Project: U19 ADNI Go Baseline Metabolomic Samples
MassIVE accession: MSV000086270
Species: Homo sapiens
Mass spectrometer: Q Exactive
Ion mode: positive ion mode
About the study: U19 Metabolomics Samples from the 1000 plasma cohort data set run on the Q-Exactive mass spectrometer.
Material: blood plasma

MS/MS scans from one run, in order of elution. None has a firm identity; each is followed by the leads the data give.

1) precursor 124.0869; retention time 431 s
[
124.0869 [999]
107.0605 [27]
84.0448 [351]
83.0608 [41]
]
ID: Assigned ions: 107.0605 C6H7N2+, 83.0608 C4H7N2+. Ion formula probably C6H10N3+.

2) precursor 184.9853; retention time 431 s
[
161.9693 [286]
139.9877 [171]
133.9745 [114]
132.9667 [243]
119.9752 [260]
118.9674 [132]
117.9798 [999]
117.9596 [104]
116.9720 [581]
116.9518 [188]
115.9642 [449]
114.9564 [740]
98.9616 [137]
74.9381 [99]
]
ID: Likely inorganic or metal-containing ion. Estimated probability 0.80.

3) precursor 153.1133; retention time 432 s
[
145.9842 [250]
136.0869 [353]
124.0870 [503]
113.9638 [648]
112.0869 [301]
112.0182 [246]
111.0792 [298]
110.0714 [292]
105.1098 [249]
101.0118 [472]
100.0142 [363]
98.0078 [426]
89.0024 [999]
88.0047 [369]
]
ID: Mass differences fit NH3 to 136.0869. Ion formula C7H13N4+; adduct and structure open. This scan alone may not settle the call. Much of the strong signal is not assigned to this ion.
